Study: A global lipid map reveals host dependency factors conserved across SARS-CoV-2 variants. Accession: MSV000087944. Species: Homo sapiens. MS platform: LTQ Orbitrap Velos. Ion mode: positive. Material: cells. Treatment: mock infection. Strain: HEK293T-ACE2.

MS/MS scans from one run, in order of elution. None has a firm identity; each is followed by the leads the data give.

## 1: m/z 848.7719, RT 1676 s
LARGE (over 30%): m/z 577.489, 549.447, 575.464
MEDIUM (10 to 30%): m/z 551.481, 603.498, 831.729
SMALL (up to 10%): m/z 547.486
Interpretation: Best ion formula, uncertain: C53H102NO6+. Some main peaks are unassigned, so the spectrum may be mixed.

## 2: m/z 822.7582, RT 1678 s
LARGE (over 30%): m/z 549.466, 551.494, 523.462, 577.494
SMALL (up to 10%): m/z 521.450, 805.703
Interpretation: Composition C51H100NO6+; not identified further. A better scan would help confirm this. Some main peaks are unassigned, so the spectrum may be mixed.

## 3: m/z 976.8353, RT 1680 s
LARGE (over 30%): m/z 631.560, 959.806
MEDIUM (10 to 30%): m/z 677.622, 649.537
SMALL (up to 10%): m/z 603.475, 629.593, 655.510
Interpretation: Composition C63H110NO6+; not identified further.

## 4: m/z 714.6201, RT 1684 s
LARGE (over 30%): m/z 369.412 [C25H53O+]
MEDIUM (10 to 30%): m/z 697.548, 294.344, 572.738
SMALL (up to 10%): m/z 556.328
Interpretation: Tentatively the lipid CE 22:6 (C49H76O2, [M+NH4]+). A better scan would help confirm this. Confidence 0.57.

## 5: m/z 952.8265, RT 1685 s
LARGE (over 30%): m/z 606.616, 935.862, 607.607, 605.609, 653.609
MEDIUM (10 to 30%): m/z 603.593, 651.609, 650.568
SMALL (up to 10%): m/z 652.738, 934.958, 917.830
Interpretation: Best ion formula, uncertain: C61H108NO6+. The selected precursor is its M+2 isotope peak.

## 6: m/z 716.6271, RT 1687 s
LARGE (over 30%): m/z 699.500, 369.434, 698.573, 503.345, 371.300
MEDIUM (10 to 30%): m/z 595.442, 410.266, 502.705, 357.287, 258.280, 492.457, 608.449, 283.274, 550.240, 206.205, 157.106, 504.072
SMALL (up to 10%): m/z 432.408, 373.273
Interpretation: Best ion formula, uncertain: C49H80NO2+. The selected precursor is its M+2 isotope peak.

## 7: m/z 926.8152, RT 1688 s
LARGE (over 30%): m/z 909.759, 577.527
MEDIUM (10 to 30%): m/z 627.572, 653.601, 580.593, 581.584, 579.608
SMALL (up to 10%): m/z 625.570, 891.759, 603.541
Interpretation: Composition C59H108NO6+; not identified further. A better scan would help confirm this.

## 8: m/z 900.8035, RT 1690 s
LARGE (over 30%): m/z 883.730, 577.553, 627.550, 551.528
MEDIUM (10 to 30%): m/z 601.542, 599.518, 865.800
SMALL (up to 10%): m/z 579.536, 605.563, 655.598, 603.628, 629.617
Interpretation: Best ion formula, uncertain: C57H106NO6+.

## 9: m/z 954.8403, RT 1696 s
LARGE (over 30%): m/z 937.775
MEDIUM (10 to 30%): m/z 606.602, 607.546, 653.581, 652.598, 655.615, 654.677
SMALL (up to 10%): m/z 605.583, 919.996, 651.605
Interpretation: Composition C61H110NO6+; not identified further. The selected precursor is its M+2 isotope peak.

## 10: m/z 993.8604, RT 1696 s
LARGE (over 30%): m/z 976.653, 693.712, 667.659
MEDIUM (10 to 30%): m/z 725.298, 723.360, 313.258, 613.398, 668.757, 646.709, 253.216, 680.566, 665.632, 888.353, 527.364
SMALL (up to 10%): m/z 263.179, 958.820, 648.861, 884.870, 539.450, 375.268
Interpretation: Composition C63H113N2O6+; not identified further. This ion alone may not settle the call.

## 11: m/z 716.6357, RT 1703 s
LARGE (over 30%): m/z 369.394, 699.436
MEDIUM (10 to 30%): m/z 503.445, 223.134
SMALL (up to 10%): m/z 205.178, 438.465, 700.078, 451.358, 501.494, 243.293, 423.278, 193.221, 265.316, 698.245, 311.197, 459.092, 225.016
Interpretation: Best ion formula, uncertain: C49H82NO2+. A better scan would help confirm this.

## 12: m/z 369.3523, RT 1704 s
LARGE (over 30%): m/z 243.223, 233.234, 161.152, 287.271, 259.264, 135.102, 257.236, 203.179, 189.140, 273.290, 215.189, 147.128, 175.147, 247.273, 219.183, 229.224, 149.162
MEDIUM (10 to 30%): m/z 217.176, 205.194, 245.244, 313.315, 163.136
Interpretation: Composition C27H45+; not identified further. A better scan would help confirm this. Some main peaks are unassigned, so the spectrum may be mixed.

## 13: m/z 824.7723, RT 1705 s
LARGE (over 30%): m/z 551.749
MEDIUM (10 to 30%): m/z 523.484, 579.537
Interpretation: Best ion formula, uncertain: C51H102NO6+.

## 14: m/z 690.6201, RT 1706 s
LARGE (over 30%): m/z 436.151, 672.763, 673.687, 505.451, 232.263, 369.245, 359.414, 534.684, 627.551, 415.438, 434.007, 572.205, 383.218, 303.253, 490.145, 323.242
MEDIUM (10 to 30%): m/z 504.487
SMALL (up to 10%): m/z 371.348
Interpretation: Best ion formula, uncertain: C47H80NO2+. A better scan would help confirm this.

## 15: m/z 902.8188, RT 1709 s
LARGE (over 30%): m/z 603.501 [C38H67O5+], 601.475, 885.700, 605.502 [C37H67NO5+•]
MEDIUM (10 to 30%): m/z 577.484 [C36H65O5+], 629.485
SMALL (up to 10%): m/z 867.781 [C57H103O5+], 631.569 [C41H75O4+], 575.595
Interpretation: Composition C57H108NO6+; not identified further. Likely class: Glycerolipids. A better scan would help confirm this. Confidence 0.98.

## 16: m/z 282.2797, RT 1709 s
LARGE (over 30%): m/z 282.281 [precursor]
MEDIUM (10 to 30%): m/z 247.243 [C18H31+], 265.254 [C18H33O+], 97.102 [C7H13+], 114.092 [C6H12NO+], 111.117 [C8H15+]
SMALL (up to 10%): m/z 135.117 [C10H15+], 100.076 [C5H10NO+], 109.102 [C8H13+], 128.108 [C7H14NO+], 95.086 [C7H11+], 149.133 [C11H17+], 142.124 [C8H16NO+], 121.102 [C9H13+], 139.113 [C9H15O+], 163.149, 125.097 [C8H13O+], 111.081 [C7H11O+], 156.139 [C9H18NO+], 123.117 [C9H15+], 97.065 [C6H9O+], 153.129 [C10H17O+]
Interpretation: Tentatively the lipid FA 18:1 amide (C18H35NO, [M+H]+). Confidence 0.61.

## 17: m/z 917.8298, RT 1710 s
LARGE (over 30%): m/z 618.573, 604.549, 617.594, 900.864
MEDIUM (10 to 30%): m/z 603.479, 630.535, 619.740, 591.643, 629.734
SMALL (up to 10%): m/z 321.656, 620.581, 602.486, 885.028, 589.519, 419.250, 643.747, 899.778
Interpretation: Best ion formula, uncertain: C57H109N2O6+. This ion alone may not settle the call.

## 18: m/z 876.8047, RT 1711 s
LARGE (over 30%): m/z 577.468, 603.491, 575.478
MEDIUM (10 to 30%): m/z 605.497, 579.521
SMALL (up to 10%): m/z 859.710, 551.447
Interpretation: Best ion formula, uncertain: C55H106NO6+.

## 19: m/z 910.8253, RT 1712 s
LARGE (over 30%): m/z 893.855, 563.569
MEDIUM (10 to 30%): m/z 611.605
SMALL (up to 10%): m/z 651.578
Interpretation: Best ion formula, uncertain: C59H108NO5+. This ion alone may not settle the call. Some main peaks are unassigned, so the spectrum may be mixed.

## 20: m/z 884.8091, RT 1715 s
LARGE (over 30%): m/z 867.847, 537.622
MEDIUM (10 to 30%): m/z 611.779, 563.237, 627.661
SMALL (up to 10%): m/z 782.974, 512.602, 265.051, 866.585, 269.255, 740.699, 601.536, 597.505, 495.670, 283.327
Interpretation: Best ion formula, uncertain: C57H106NO5+. A better scan would help confirm this. Some main peaks are unassigned, so the spectrum may be mixed.

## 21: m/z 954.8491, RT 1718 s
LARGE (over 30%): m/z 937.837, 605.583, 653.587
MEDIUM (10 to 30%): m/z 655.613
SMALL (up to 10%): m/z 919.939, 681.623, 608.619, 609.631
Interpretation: Best ion formula, uncertain: C61H112NO6+. A better scan would help confirm this.

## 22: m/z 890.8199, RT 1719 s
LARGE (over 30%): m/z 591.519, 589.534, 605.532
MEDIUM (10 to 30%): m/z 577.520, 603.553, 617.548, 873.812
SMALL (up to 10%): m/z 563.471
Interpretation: Composition C56H108NO6+; not identified further.
